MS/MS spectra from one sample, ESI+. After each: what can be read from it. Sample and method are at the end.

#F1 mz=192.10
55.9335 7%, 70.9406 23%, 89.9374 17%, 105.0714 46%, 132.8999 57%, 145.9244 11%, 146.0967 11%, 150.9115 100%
Likely inorganic or metal-containing ion. A better scan would help confirm this. Elutes at 198 s.

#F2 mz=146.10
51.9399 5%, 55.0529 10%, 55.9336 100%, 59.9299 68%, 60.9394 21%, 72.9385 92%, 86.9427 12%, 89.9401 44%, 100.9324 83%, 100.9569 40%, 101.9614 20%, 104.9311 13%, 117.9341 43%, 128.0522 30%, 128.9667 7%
Likely inorganic or metal-containing ion. Elutes at 198 s.

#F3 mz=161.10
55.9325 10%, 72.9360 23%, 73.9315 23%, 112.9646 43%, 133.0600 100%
Likely inorganic or metal-containing ion. A better scan would help confirm this. Elutes at 198 s.

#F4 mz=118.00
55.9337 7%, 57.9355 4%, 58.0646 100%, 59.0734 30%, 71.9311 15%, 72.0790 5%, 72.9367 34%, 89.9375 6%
Likely inorganic or metal-containing ion. A better scan would help confirm this. Elutes at 198 s.

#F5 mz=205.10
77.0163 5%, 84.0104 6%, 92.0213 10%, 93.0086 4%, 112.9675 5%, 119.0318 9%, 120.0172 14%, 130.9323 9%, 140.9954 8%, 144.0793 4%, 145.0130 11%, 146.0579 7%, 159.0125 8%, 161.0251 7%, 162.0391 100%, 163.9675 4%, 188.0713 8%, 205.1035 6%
Likely inorganic or metal-containing ion. A better scan would help confirm this. The spectrum may be mixed. Elutes at 198 s.

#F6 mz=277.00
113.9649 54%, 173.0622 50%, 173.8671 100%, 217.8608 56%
Likely inorganic or metal-containing ion. A better scan would help confirm this. Elutes at 199 s.

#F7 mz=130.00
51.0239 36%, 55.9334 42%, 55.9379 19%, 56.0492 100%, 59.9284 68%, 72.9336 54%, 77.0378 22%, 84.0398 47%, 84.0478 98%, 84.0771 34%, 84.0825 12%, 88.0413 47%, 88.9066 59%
Likely inorganic or metal-containing ion. A better scan would help confirm this. Elutes at 199 s.

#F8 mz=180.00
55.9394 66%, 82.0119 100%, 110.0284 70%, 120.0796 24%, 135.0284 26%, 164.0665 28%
Likely inorganic or metal-containing ion. A better scan would help confirm this. Elutes at 199 s.

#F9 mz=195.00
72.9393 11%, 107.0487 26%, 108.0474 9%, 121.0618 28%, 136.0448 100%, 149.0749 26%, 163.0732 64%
Likely inorganic or metal-containing ion. A better scan would help confirm this. Elutes at 199 s.

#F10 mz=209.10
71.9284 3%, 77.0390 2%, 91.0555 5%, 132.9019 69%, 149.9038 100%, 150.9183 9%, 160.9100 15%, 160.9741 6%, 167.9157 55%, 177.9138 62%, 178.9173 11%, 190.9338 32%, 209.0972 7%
Likely inorganic or metal-containing ion. Elutes at 199 s.

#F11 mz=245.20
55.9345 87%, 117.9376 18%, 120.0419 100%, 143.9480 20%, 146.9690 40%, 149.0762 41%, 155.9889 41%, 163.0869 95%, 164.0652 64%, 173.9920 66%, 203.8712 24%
Likely inorganic or metal-containing ion. A better scan would help confirm this. Elutes at 199 s.

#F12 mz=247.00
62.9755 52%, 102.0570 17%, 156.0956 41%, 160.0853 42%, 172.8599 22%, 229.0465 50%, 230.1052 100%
Likely inorganic or metal-containing ion. A better scan would help confirm this. Elutes at 199 s.

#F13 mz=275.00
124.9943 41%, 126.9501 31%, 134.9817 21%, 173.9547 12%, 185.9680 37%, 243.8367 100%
Likely inorganic or metal-containing ion. A better scan would help confirm this. Elutes at 199 s.

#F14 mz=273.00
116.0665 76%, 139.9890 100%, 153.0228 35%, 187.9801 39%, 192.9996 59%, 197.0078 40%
Likely inorganic or metal-containing ion. A better scan would help confirm this. The spectrum may be mixed. Elutes at 199 s.

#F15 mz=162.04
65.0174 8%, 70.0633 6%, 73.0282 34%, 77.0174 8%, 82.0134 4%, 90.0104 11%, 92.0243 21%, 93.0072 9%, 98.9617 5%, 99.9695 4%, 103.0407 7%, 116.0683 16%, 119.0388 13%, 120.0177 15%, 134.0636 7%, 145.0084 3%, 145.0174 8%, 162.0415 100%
Low-mass fragments fit 92.0243 C4H2N3+, 73.0282 C3H5O2+. The spectrum may be mixed. Elutes at 200 s.

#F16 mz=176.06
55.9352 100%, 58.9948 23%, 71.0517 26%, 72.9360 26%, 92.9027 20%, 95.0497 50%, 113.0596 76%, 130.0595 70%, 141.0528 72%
Likely inorganic or metal-containing ion. A better scan would help confirm this. Elutes at 200 s.

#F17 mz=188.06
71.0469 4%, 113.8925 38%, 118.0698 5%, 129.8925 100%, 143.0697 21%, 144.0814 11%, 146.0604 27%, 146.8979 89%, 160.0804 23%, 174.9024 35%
Likely inorganic or metal-containing ion. Elutes at 200 s.

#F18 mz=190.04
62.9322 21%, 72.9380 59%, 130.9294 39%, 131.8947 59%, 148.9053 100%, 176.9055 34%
Likely inorganic or metal-containing ion. A better scan would help confirm this. Elutes at 200 s.

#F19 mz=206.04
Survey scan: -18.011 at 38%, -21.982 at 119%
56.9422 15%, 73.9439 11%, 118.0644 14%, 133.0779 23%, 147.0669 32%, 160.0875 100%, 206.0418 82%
Likely siloxane background ion. A better scan would help confirm this. Elutes at 200 s.

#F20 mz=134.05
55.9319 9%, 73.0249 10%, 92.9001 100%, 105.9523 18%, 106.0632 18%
Likely inorganic or metal-containing ion. A better scan would help confirm this. Elutes at 200 s.

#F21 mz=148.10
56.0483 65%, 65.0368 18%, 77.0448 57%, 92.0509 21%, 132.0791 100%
Likely inorganic or metal-containing ion. A better scan would help confirm this. Elutes at 200 s.

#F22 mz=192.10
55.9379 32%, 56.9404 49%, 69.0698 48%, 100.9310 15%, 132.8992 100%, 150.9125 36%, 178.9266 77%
Likely inorganic or metal-containing ion. A better scan would help confirm this. Elutes at 200 s.

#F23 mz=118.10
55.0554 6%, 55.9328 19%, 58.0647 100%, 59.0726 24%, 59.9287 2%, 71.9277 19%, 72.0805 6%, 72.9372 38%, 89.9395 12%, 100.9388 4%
Not annotated. Elutes at 200 s.

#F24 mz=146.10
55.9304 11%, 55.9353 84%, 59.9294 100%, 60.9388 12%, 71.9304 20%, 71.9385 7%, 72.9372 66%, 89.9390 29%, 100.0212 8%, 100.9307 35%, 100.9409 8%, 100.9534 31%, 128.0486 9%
Likely inorganic or metal-containing ion. Elutes at 201 s.

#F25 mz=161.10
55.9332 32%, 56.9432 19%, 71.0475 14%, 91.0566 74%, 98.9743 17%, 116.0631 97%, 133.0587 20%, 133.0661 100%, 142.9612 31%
Likely inorganic or metal-containing ion. A better scan would help confirm this. Elutes at 201 s.

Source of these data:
Organism or sample type: Mus musculus
Instrument: ABI Sciex 5600 TripleTOF
Preparation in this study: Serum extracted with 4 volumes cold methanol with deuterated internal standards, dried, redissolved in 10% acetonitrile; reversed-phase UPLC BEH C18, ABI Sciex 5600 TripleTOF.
Material: serum
Genotype: Ahr heterozygous (Ahr+/-)
Treatment: none (chow diet)
Run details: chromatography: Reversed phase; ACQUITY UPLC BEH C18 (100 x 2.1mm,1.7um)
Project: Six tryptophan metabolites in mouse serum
